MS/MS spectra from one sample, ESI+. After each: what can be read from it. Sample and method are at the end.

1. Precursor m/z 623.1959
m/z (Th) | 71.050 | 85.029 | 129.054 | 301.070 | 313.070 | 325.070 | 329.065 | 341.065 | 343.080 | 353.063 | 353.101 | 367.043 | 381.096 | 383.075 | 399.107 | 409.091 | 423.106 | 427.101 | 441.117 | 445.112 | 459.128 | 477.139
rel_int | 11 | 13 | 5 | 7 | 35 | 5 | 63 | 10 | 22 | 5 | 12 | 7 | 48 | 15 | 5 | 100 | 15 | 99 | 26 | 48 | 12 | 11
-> C29H35O15+; most likely C29H34O15 as [M+H]+. No structure assigned. Retention 5.4 min.
Peak formulas, by exact mass: 71.050 C4H7O+; 85.029 C4H5O2+; 129.054 C6H9O3+; 301.070 C16H13O6+; 325.070 C18H13O6+; 329.065 C17H13O7+; 341.065 C18H13O7+; 343.080 C18H15O7+; 353.101 C20H17O6+; 381.096 C21H17O7+; 383.075 C20H15O8+; 399.107 C21H19O8+; 427.101 C22H19O9+; 441.117 C23H21O9+; 445.112 C22H21O10+; 459.128 C23H23O10+; 477.139 C23H25O11+

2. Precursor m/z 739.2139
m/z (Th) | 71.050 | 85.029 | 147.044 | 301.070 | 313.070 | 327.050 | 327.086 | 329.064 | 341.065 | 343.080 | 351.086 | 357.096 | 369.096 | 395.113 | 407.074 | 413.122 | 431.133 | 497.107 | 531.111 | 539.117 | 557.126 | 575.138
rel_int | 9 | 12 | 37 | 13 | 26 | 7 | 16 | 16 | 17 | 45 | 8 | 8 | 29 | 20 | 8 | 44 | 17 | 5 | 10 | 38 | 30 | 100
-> By mass alone: 85.029 C4H5O2+, 71.050 C4H7O+. Candidate ion formulas, none certain: C39H35N2O13+ 0.09. Retention 5.4 min.

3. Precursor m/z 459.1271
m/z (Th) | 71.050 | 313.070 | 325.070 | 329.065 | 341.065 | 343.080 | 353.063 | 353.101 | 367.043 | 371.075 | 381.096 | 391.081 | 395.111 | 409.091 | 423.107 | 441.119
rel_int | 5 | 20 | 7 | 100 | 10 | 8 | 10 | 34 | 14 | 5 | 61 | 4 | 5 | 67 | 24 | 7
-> Ion formula probably C23H23O10+. Another ion of the same compound would help confirm this. Retention 5.4 min.
Peak formulas, by exact mass: 71.050 C4H7O+; 325.070 C18H13O6+; 329.065 C17H13O7+; 341.065 C18H13O7+; 343.080 C18H15O7+; 353.101 C20H17O6+; 371.075 C19H15O8+ (C4H8O2 lost); 381.096 C21H17O7+ (C2H6O3 lost); 391.081 C22H15O7+ (CH8O3 lost); 395.111 C22H19O7+ (CH2O2 + H2O lost); 409.091 C22H17O8+ (CH6O2 lost); 423.107 C23H19O8+ (2 H2O lost); 441.119 C23H21O9+ (H2O lost)

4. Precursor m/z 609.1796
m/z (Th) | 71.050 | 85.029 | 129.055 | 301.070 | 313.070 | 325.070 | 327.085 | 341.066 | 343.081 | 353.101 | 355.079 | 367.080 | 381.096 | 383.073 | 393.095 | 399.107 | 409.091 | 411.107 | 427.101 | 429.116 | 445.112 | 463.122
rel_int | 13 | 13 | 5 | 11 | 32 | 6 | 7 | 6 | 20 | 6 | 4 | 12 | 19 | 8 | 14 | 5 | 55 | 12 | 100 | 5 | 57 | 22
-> [M+H]+ of C28H32O15; a weak lead is COc1cc2oc(-c3ccc(O)c(O)c3)cc(=O)c2c(O)c1C1OC(CO)C(O)C(O)C1OC1OC(C)C(O)C(O)C1O or something close to it. Retention 5.5 min.
Peak formulas, by exact mass: 71.050 C4H7O+; 85.029 C4H5O2+; 129.055 C6H9O3+; 301.070 C16H13O6+; 325.070 C18H13O6+; 327.085 C18H15O6+; 341.066 C18H13O7+; 343.081 C18H15O7+; 353.101 C20H17O6+; 367.080 C20H15O7+; 381.096 C21H17O7+; 399.107 C21H19O8+; 411.107 C22H19O8+; 427.101 C22H19O9+; 429.116 C22H21O9+; 445.112 C22H21O10+; 463.122 C22H23O11+

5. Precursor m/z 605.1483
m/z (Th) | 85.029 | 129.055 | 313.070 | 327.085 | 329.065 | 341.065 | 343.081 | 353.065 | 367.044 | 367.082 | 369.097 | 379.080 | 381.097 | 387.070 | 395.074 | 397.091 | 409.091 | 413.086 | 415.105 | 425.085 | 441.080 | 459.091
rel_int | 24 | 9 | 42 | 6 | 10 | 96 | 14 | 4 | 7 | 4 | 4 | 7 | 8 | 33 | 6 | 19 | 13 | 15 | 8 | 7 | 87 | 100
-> C28H29O15+; most likely C28H28O15 as [M+H]+. No structure assigned. Likely class: Flavonoids. Retention 5.5 min.
Peak formulas, by exact mass: 85.029 C4H5O2+; 129.055 C6H9O3+; 329.065 C17H13O7+; 341.065 C18H13O7+; 343.081 C18H15O7+; 353.065 C19H13O7+; 367.044 C19H11O8+; 367.082 C20H15O7+; 369.097 C20H17O7+; 379.080 C21H15O7+; 381.097 C21H17O7+; 387.070 C19H15O9+; 397.091 C21H17O8+; 409.091 C22H17O8+; 413.086 C21H17O9+; 415.105 C21H19O9+; 425.085 C22H17O9+; 441.080 C22H17O10+; 459.091 C22H19O11+

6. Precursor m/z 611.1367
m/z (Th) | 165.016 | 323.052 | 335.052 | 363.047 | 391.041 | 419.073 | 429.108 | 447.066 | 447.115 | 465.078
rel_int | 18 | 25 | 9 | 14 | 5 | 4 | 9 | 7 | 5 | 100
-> Ion formula probably C28H28NaO14+. A better scan would help confirm this. Retention 5.5 min.
Peak formulas, by exact mass: 165.016 C6H6NaO4+; 323.052 C16H12NaO6+; 335.052 C17H12NaO6+; 363.047 C18H12NaO7+; 391.041 C19H12NaO8+; 419.073 C21H16NaO8+; 447.115 C18H23O13+; 465.078 C22H18NaO10+

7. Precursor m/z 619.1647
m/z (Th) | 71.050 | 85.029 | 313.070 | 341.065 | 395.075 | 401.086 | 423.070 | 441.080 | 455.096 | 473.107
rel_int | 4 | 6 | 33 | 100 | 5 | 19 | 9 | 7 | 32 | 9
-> C29H31O15+; most likely C29H30O15 as [M+H]+. No structure assigned. Retention 5.5 min.
Peak formulas, by exact mass: 71.050 C4H7O+; 85.029 C4H5O2+; 341.065 C18H13O7+; 395.075 C21H15O8+; 401.086 C20H17O9+; 423.070 C22H15O9+; 441.080 C22H17O10+; 455.096 C23H19O10+; 473.107 C23H21O11+
Structure candidates for C29H30O15 [M+H]+, most likely first: COC(=O)c1c(OC2OC(C)C(O)C(O)C2O)cc2cc3c(c(O)c2c1C)C(=O)C1(OC)C(=O)C=C(OC)C(O)C1(O)C3=O (in silico) (0.12); none of these (0.88)

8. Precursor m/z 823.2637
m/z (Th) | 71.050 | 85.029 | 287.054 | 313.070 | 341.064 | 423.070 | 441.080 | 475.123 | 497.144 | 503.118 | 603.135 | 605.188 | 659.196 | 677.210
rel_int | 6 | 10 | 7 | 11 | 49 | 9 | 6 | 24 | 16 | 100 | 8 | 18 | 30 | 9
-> By mass alone: 85.029 C4H5O2+, 71.050 C4H7O+. Retention 5.5 min.

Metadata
Organism or sample type: Senna alexandrina
Acquired on: Orbitrap Fusion
Sample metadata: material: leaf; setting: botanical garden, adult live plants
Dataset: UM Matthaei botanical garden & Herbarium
